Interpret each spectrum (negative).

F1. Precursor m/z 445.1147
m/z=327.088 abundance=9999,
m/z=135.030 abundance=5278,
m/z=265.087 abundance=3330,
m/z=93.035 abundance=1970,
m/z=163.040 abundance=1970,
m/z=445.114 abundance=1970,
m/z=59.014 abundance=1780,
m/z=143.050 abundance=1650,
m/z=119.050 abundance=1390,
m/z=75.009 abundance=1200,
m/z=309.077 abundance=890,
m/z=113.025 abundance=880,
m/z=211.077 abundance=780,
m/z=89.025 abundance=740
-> Tentative formulas, best first: C22H21O10-, score 0.80; C23H17N4O6-, score 0.19. Top candidate: [M-H]- of C22H22O10. If C22H21O10-: fragment formulas: 327.088 C18H15O6-, 309.077 C18H13O5-, 265.087 C17H13O3-, 211.077 C14H11O2-, 163.040 C9H7O3-, 143.050 C10H7O-, 135.030 C4H7O5-, 119.050 C8H7O-, 113.025 C5H5O3-, 93.035 C6H5O-, 89.025 C3H5O3-, 75.009 C2H3O3-, 59.014 C2H3O2-. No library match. CE 27.5.

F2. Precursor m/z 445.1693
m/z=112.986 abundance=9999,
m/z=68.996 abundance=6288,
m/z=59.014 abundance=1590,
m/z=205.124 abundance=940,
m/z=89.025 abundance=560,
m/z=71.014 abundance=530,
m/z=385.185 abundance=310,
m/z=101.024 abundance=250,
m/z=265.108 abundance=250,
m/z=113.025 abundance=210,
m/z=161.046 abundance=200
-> Small ions: 89.025 C3H5O3-, 71.014 C3H3O2-, 59.014 C2H3O2-. No confident formula. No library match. CE 27.5.

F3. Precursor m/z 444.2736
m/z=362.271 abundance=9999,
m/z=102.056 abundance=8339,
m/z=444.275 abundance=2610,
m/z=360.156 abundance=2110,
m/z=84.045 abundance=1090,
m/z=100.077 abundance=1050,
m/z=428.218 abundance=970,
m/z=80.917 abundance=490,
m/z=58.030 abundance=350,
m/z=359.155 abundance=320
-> Small ions: 102.056 C4H8NO2-, 100.077 C5H10NO-, 84.045 C4H6NO-. Tentative formulas, best first: C26H38NO5-, score 0.29. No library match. CE 27.5.

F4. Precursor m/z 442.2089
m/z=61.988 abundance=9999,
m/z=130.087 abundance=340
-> Tentative composition C21H32NO9-. CE 27.5.

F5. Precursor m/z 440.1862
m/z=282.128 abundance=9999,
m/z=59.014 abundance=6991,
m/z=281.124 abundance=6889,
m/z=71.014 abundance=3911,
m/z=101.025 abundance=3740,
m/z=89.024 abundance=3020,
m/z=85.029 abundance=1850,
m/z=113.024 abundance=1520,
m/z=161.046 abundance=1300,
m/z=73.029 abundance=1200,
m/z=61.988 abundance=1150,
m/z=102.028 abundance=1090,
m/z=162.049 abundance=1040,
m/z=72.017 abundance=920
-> Small ions: 161.046 C6H9O5-, 113.024 C5H5O3-, 101.025 C4H5O3-, 89.024 C3H5O3-, 85.029 C4H5O2-, 73.029 C3H5O2-, 71.014 C3H3O2-, 59.014 C2H3O2-. Possible markers: 113.024 (hexuronic acid or hexose fragment), 89.024 (lactate). Tentative formulas, best first: C20H30N3O6S-, score 0.21. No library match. CE 27.5.

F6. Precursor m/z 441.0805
m/z=96.970 abundance=9999 ann=H2O4P-,
m/z=181.051 abundance=9838 ann=C9H9O4-,
m/z=343.104 abundance=8710 ann=C15H19O9-,
m/z=78.959 abundance=3620 ann=O3P-,
m/z=163.040 abundance=1390 ann=C9H7O3-,
m/z=441.078 abundance=910 ann=C15H22O13P- (precursor),
m/z=71.014 abundance=680 ann=C3H3O2-,
m/z=283.104 abundance=680 ann=C10H19O9-,
m/z=89.024 abundance=660 ann=C3H5O3-,
m/z=101.024 abundance=510 ann=C4H5O3-,
m/z=135.045 abundance=460 ann=C8H7O2-,
m/z=59.014 abundance=420 ann=C2H3O2-,
m/z=173.046 abundance=370,
m/z=93.034 abundance=220
-> Tentative composition C15H22O13P-. CE 27.5.

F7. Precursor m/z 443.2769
m/z=443.278 abundance=9999 ann=C22H39N2O7- (precursor),
m/z=96.009 abundance=4560 ann=C4H2NO2-,
m/z=114.020 abundance=2839 ann=C4H4NO3-,
m/z=170.118 abundance=2619 ann=C9H16NO2-,
m/z=139.113 abundance=2120 ann=C9H15O-,
m/z=131.046 abundance=1600 ann=C4H7N2O3-,
m/z=157.123 abundance=1300 ann=C9H17O2-,
m/z=134.038 abundance=990 ann=C8H6O2-•,
m/z=127.113 abundance=900 ann=C8H15O-,
m/z=70.030 abundance=890 ann=C3H4NO-,
m/z=113.036 abundance=840 ann=C4H5N2O2-,
m/z=193.051 abundance=810 ann=C10H9O4-,
m/z=59.014 abundance=720 ann=C2H3O2-,
m/z=113.024 abundance=670 ann=C5H5O3-
-> Tentative composition C22H39N2O7-. CE 27.5.

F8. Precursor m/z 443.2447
m/z=443.245 abundance=9999 ann=C26H35O6- (precursor),
m/z=93.034 abundance=4870 ann=C6H5O-,
m/z=108.022 abundance=3610 ann=C6H4O2-•,
m/z=165.019 abundance=3278 ann=C8H5O4-,
m/z=120.021 abundance=960 ann=C7H4O2-•,
m/z=92.027 abundance=860 ann=C6H4O-•,
m/z=95.014 abundance=480 ann=C5H3O2-,
m/z=121.030 abundance=220 ann=C7H5O2-,
m/z=137.024 abundance=150,
m/z=277.218 abundance=140,
m/z=157.928 abundance=130,
m/z=123.008 abundance=120,
m/z=59.014 abundance=100,
m/z=78.901 abundance=100
-> Tentative composition C26H35O6-. CE 27.5.

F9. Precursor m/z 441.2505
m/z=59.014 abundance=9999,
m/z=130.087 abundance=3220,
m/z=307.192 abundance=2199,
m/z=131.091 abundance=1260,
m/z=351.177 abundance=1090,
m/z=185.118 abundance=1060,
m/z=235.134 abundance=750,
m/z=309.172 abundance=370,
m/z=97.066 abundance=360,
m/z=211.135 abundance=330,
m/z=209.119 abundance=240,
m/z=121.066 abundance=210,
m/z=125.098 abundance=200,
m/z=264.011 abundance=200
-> Tentative formulas, best first: C24H33N4O4-, score 0.59. Top candidate: [M-H]- of C24H34N4O4. If C24H33N4O4-: peaks explained: 235.134 C14H19O3-, 185.118 C10H17O3-, 130.087 C6H12NO2-, 59.014 C2H3O2-. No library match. CE 27.5.

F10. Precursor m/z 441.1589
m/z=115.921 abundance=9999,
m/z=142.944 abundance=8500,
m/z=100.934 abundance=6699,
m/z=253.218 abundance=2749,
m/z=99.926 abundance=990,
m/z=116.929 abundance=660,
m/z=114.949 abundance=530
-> Tentative composition C24H26ClN2O4-. Some main peaks are unassigned, so the spectrum may be mixed. CE 27.5.

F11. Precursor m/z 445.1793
m/z=445.179 abundance=9999 ann=C25H30ClO5- (precursor),
m/z=202.999 abundance=9979,
m/z=272.069 abundance=9189 ann=C15H12O5-•,
m/z=229.014 abundance=4379,
m/z=409.203 abundance=2400 ann=C25H29O5-,
m/z=340.132 abundance=2120 ann=C20H20O5-•,
m/z=176.011 abundance=870,
m/z=244.073 abundance=720,
m/z=217.015 abundance=710,
m/z=204.007 abundance=590,
m/z=245.082 abundance=570 ann=C14H13O4-,
m/z=273.077 abundance=470 ann=C15H13O5-,
m/z=229.051 abundance=440 ann=C13H9O4-,
m/z=257.045 abundance=410 ann=C14H9O5-
-> [M-H]- of C25H31ClO5; a weak lead is Naphthomevalin, CC(C)=CCCC(C)=CCC1(O)C(=O)c2cc(O)cc(O)c2C(=O)C1(Cl)CC=C(C)C or something close to it. CE 27.5.
Possible structures (probability): Naphthomevalin, CC(C)=CCCC(C)=CCC1(O)C(=O)c2cc(O)cc(O)c2C(=O)C1(Cl)CC=C(C)C as [M-H]- (0.35); CC(C)=CCC1(Cl)C(=O)c2c(O)cc(O)cc2C(=O)C1(O)CC1=C(C)CC(C)(C)CC1 as [M-H]- (0.11); Vismione D, CC(C)=CCCC(C)=CCOc1cc(O)c2c(O)c3c(cc2c1)CC(C)(O)CC3=O as [M+Cl]- (0.10); other (0.44)

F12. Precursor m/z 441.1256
m/z=341.109 abundance=9999 ann=C12H21O11-,
m/z=89.024 abundance=8149 ann=C3H5O3-,
m/z=165.040 abundance=7861 ann=C5H9O6-,
m/z=59.014 abundance=6288 ann=C2H3O2-,
m/z=71.014 abundance=4580 ann=C3H3O2-,
m/z=441.124 abundance=3769 ann=C16H25O14- (precursor),
m/z=119.035 abundance=3069 ann=C4H7O4-,
m/z=101.024 abundance=2920 ann=C4H5O3-,
m/z=113.024 abundance=2590 ann=C5H5O3-,
m/z=163.040 abundance=2220 ann=C9H7O3-,
m/z=96.970 abundance=1710,
m/z=261.077 abundance=1660 ann=C14H13O5-,
m/z=119.050 abundance=1319 ann=C8H7O-,
m/z=75.009 abundance=1220 ann=C2H3O3-
-> Likely formula C16H26O14 ([M-H]-, ion C16H25O14-). CE 27.5.

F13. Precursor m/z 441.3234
m/z=441.322 abundance=9999 ann=C25H45O6- (precursor),
m/z=87.009 abundance=5331 ann=C3H3O3-,
m/z=85.030 abundance=3210 ann=C4H5O2-,
m/z=279.233 abundance=1870 ann=C18H31O2-,
m/z=379.323 abundance=1140 ann=C24H43O3-,
m/z=267.269 abundance=840 ann=C18H35O-,
m/z=57.035 abundance=730 ann=C3H5O-,
m/z=323.334 abundance=390,
m/z=337.312 abundance=210,
m/z=161.046 abundance=160,
m/z=203.083 abundance=160,
m/z=67.055 abundance=130,
m/z=74.025 abundance=130,
m/z=351.328 abundance=130
-> Tentatively the lipid FA 25:2;O4 (C25H46O6, [M-H]-). CE 27.5.

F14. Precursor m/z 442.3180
m/z=130.087 abundance=9999 ann=C6H12NO2-,
m/z=442.318 abundance=6489 ann=C24H44NO6- (precursor),
m/z=61.988 abundance=720
-> Tentative composition C24H44NO6-. Class: Carboxylic acids and derivatives. CE 27.5.

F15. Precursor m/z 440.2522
m/z=440.252 abundance=9999 ann=C20H34N5O6- (precursor),
m/z=172.109 abundance=5468 ann=C7H14N3O2-,
m/z=114.056 abundance=3899 ann=C5H8NO2-,
m/z=115.088 abundance=1739 ann=C5H11N2O-,
m/z=240.172 abundance=1220 ann=C12H22N3O2-,
m/z=169.098 abundance=1130 ann=C8H13N2O2-,
m/z=171.078 abundance=770 ann=C7H11N2O3-,
m/z=155.083 abundance=590 ann=C7H11N2O2-,
m/z=297.193 abundance=550 ann=C14H25N4O3-,
m/z=153.067 abundance=460 ann=C7H9N2O2-,
m/z=224.177 abundance=390 ann=C12H22N3O-,
m/z=396.262 abundance=330 ann=C19H34N5O4-,
m/z=84.009 abundance=240 ann=C3H2NO2-,
m/z=152.072 abundance=140
-> Likely formula C20H35N5O6 ([M-H]-, ion C20H34N5O6-). CE 27.5.
Possible structures for C20H35N5O6 [M-H]- (probability): CC(NC(=O)C(NC(=O)CN)C(C)C)C(=O)NC(C(=O)N1CCCC1C(=O)O)C(C)C (0.26); CCC(C)C(NC(=O)CNC(=O)C(NC(=O)CN)C(C)C)C(=O)N1CCCC1C(=O)O (0.05); CCC(C)C(NC(=O)C(CCCCN)NC=O)C(=O)NCC(=O)N1CCCC1C(=O)O (in silico) (0.04); other (0.65)

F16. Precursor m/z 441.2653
m/z=441.264 abundance=9999 ann=C27H37O5- (precursor),
m/z=302.152 abundance=1210 ann=C18H22O4-•,
m/z=216.079 abundance=1170 ann=C13H12O3-•,
m/z=279.233 abundance=1030 ann=C18H31O2-,
m/z=188.084 abundance=680 ann=C12H12O2-•,
m/z=287.164 abundance=660 ann=C18H23O3-,
m/z=175.040 abundance=560 ann=C10H7O3-,
m/z=285.148 abundance=340,
m/z=135.045 abundance=310 ann=C8H7O2-,
m/z=174.032 abundance=260 ann=C10H6O3-•,
m/z=231.102 abundance=260,
m/z=147.044 abundance=220,
m/z=217.087 abundance=200 ann=C13H13O3-,
m/z=293.250 abundance=180
-> Tentative composition C27H37O5-. CE 27.5.

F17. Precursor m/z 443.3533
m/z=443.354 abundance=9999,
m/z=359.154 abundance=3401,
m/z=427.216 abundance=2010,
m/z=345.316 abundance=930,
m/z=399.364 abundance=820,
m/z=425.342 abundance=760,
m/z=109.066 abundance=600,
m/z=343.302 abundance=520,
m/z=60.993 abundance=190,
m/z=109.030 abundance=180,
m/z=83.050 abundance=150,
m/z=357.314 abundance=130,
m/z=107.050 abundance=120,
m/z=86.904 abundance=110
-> Ion formula C29H47O3-; adduct and structure open. CE 27.5.

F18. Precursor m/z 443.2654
m/z=59.014 abundance=9999 ann=C2H3O2-,
m/z=309.207 abundance=590 ann=C18H29O4-
-> Tentative composition C23H39O8-. CE 27.5.

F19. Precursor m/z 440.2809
m/z=440.281 abundance=9999 ann=C27H38NO4- (precursor),
m/z=180.067 abundance=6957 ann=C9H10NO3-,
m/z=163.040 abundance=1560 ann=C9H7O3-,
m/z=119.050 abundance=1000 ann=C8H7O-,
m/z=107.050 abundance=790 ann=C7H7O-,
m/z=93.035 abundance=610 ann=C6H5O-,
m/z=396.292 abundance=590 ann=C26H38NO2-,
m/z=82.066 abundance=500 ann=C5H8N-,
m/z=72.009 abundance=210,
m/z=58.030 abundance=200,
m/z=136.077 abundance=180,
m/z=74.024 abundance=170,
m/z=106.042 abundance=160,
m/z=144.067 abundance=140
-> Tentatively the lipid FA 18:3 amide of tyrosine (C27H39NO4, [M-H]-). CE 27.5.

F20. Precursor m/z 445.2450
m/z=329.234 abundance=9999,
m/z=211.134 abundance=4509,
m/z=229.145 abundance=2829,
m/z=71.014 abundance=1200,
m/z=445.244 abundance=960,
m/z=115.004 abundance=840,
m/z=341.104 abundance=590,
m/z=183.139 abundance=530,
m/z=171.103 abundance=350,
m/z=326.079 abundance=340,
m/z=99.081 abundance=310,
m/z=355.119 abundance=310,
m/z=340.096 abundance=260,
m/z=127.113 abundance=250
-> Tentative formulas, best first: C22H37O9-, score 0.72; C23H33N4O5-, score 0.18. If C22H37O9-: fragments: 329.234 C18H33O5-, 229.145 C12H21O4-, 211.134 C12H19O3-, 183.139 C11H19O2-, 115.004 C4H3O4-, 71.014 C3H3O2-. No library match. CE 27.5.

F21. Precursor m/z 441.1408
m/z=111.009 abundance=9999 ann=C5H3O3-,
m/z=67.019 abundance=490 ann=C4H3O-,
m/z=329.124 abundance=420 ann=C15H21O8-,
m/z=59.014 abundance=330,
m/z=89.024 abundance=240,
m/z=96.960 abundance=220,
m/z=153.056 abundance=220
-> Tentative composition C20H25O11-. CE 27.5.
Possible structures for C20H26O11 [M-H]- (probability): O=C(C=Cc1ccccc1)C1(O)C(O)C(O)C(CO)OC1(O)C1OC(CO)C(O)C1O (0.12); other (0.88)

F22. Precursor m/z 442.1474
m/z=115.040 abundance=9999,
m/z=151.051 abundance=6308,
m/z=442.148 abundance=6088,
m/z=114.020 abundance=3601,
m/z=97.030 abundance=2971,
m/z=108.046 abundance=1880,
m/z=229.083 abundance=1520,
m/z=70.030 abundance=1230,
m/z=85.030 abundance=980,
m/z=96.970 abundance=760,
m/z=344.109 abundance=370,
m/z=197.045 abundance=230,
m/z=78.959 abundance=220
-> Small ions: 115.040 C5H7O3-, 114.020 C4H4NO3-, 108.046 C6H6NO-, 97.030 C5H5O2-, 85.030 C4H5O2-, 70.030 C3H4NO-. No confident formula. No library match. CE 27.5.

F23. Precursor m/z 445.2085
m/z=445.209 abundance=9999 ann=C21H33O10- (precursor),
m/z=101.024 abundance=2771 ann=C4H5O3-,
m/z=71.014 abundance=2590 ann=C3H3O2-,
m/z=113.024 abundance=1629 ann=C5H5O3-,
m/z=59.014 abundance=1400 ann=C2H3O2-,
m/z=73.029 abundance=1340 ann=C3H5O2-,
m/z=85.029 abundance=1170 ann=C4H5O2-,
m/z=161.045 abundance=1120 ann=C6H9O5-,
m/z=89.024 abundance=1070 ann=C3H5O3-,
m/z=313.167 abundance=890 ann=C16H25O6-,
m/z=99.009 abundance=500 ann=C4H3O3-,
m/z=83.014 abundance=350 ann=C4H3O2-,
m/z=125.024 abundance=260 ann=C6H5O3-,
m/z=159.030 abundance=260 ann=C6H7O5-
-> [M-H]- of C21H34O10; a weak lead is CC1(C)C2C=C(COC3OC(COC4OCC(O)(CO)C4O)C(O)C(O)C3O)CC1C2 or something close to it. Class: Prenol lipids. CE 27.5.
Possible structures for C21H34O10 [M-H]- (probability): CC1(C)C2C=C(COC3OC(COC4OCC(O)(CO)C4O)C(O)C(O)C3O)CC1C2 (0.09); CC1(C)C2CC=C(COC3OC(COC4OCC(O)(CO)C4O)C(O)C(O)C3O)C1C2 (0.09); C=C1C(OC2OC(COC3OCC(O)(CO)C3O)C(O)C(O)C2O)CC2CC1C2(C)C (0.05); CC1(C)C2CC=C(COC3OC(COC4OC(CO)C(O)C4O)C(O)C(O)C3O)C1C2 (0.03); other (0.74)

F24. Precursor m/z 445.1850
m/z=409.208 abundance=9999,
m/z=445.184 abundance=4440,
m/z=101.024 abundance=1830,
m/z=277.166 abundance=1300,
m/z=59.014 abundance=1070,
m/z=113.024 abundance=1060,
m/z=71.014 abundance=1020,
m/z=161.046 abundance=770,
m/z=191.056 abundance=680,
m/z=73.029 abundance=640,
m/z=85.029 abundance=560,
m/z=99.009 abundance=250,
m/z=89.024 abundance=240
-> Losses from the precursor: HCl to 409.208. Small ions: 161.046 C6H9O5-, 113.024 C5H5O3-, 101.024 C4H5O3-, 85.029 C4H5O2-, 73.029 C3H5O2-, 71.014 C3H3O2-, 59.014 C2H3O2-. No confident formula. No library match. CE 27.5.

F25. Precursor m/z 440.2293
m/z=440.229 abundance=9999 ann=C22H34NO8- (precursor),
m/z=151.113 abundance=5390 ann=C10H15O-,
m/z=88.040 abundance=4260 ann=C3H6NO2-,
m/z=115.004 abundance=1620 ann=C4H3O4-,
m/z=71.014 abundance=1529 ann=C3H3O2-,
m/z=83.050 abundance=740 ann=C5H7O-,
m/z=226.109 abundance=390 ann=C11H16NO4-,
m/z=111.082 abundance=380 ann=C7H11O-,
m/z=325.202 abundance=360 ann=C18H29O5-,
m/z=169.124 abundance=330 ann=C10H17O2-,
m/z=58.030 abundance=250 ann=C2H4NO-,
m/z=139.113 abundance=170,
m/z=176.044 abundance=170,
m/z=108.058 abundance=130
-> Tentative composition C22H34NO8-. CE 27.5.

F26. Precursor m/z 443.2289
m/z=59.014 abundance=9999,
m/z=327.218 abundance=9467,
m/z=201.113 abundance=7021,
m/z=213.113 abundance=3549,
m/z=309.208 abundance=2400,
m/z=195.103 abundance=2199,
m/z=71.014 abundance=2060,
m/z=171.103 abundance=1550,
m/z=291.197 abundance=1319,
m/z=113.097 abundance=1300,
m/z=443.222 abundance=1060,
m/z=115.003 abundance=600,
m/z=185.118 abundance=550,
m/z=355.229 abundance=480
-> Tentative formulas, best first: C22H35O9-, score 0.89. Top candidate: [M-H]- of C22H36O9. If C22H35O9-: fragment formulas: 327.218 C18H31O5-, 309.208 C18H29O4-, 291.197 C18H27O3-, 213.113 C11H17O4-, 201.113 C10H17O4-, 195.103 C11H15O3-, 185.118 C10H17O3-, 171.103 C9H15O3-, 115.003 C4H3O4-, 113.097 C7H13O-, 71.014 C3H3O2-, 59.014 C2H3O2-. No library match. CE 27.5.

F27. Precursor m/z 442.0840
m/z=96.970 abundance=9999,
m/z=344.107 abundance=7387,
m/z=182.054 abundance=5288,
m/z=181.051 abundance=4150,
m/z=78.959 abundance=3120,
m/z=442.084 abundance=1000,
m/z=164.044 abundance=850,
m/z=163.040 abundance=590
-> Losses from the precursor: H3PO4 to 344.107. Tentative formulas, best first: C18H21ClN3O6S-, score 0.28. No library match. CE 27.5.

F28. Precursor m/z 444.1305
m/z=264.067 abundance=9999 ann=C16H10NO3-,
m/z=444.130 abundance=8490 ann=C22H22NO9- (precursor),
m/z=160.040 abundance=3830 ann=C9H6NO2-,
m/z=263.059 abundance=1670 ann=C16H9NO3-•,
m/z=282.073 abundance=1490,
m/z=188.035 abundance=870 ann=C10H6NO3-,
m/z=282.099 abundance=700 ann=C13H16NO6-,
m/z=175.027 abundance=570,
m/z=176.035 abundance=420 ann=C9H6NO3-,
m/z=278.081 abundance=400 ann=C17H12NO3-,
m/z=281.069 abundance=390,
m/z=236.071 abundance=360,
m/z=277.074 abundance=350,
m/z=427.126 abundance=330
-> Tentative composition C22H22NO9-. CE 27.5.

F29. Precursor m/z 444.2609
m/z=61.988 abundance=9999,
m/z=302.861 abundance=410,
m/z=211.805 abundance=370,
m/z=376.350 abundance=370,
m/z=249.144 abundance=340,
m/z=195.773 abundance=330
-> Tentative formulas, best first: C22H38NO8-, score 0.48. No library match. CE 27.5.

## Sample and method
Organism listed for the study: Coptis chinensis
MS platform: Q Exactive
Title: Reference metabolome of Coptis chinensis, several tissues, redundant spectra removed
